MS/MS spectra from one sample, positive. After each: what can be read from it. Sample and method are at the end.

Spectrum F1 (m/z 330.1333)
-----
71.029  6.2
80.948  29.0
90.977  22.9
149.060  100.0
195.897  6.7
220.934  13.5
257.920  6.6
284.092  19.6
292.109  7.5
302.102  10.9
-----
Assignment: Best ion formula, uncertain: C18H20NO5+. Estimated probability 0.82. Elutes at 3.6 min.

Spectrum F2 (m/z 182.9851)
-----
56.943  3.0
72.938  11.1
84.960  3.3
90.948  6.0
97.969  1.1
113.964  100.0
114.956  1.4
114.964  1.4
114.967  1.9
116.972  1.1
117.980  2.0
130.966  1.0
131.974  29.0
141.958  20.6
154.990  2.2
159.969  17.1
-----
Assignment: Reads as inorganic or metal-containing ion. Estimated probability 0.80. Elutes at 3.6 min.

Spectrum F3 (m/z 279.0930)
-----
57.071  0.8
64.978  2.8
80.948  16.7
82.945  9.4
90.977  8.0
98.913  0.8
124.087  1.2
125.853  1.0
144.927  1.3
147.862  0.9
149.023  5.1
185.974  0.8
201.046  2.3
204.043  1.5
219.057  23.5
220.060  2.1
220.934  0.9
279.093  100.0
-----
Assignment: Composition C18H16OP+; not identified further. A better scan would help confirm this. Elutes at 3.7 min.

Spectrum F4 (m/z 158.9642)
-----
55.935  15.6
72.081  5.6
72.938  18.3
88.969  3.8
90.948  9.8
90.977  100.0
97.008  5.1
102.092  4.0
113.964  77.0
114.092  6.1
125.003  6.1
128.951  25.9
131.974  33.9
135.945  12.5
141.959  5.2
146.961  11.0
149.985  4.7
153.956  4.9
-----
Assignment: Reads as inorganic or metal-containing ion. Estimated probability 0.80. Elutes at 3.7 min.

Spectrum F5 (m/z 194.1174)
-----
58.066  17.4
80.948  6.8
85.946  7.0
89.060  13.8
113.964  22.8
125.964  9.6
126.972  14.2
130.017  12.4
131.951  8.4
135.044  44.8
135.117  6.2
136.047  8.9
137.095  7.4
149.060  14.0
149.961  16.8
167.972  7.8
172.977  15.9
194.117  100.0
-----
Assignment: Best ion formula, uncertain: C11H16NO2+. Elutes at 3.8 min.

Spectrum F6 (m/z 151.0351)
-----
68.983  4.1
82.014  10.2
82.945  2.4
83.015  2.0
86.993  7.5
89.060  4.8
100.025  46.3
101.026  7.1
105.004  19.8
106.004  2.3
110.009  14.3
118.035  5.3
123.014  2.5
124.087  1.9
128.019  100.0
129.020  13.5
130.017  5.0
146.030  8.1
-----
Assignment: Probably not a sample metabolite as such: magnesium adduct ion, MgC5H7N2O2+. Estimated probability 0.79. Elutes at 3.9 min.

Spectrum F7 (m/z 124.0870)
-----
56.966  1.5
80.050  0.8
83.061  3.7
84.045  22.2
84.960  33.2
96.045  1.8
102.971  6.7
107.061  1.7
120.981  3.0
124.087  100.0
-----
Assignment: Best ion formula, uncertain: C6H10N3+. Possibly formed in the source. Elutes at 3.9 min.

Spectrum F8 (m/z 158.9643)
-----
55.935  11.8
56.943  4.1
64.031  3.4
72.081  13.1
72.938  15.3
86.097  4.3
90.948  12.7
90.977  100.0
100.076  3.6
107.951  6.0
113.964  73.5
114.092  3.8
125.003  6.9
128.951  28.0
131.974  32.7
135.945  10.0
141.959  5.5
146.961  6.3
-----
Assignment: Reads as inorganic or metal-containing ion. Estimated probability 0.80. Elutes at 3.9 min.

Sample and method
MS platform: Q Exactive
Study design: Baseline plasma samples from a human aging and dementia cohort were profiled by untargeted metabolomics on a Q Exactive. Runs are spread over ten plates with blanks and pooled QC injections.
Sample: run type: pooled QC
Project: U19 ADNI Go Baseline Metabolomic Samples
Keywords: plasma
Accession: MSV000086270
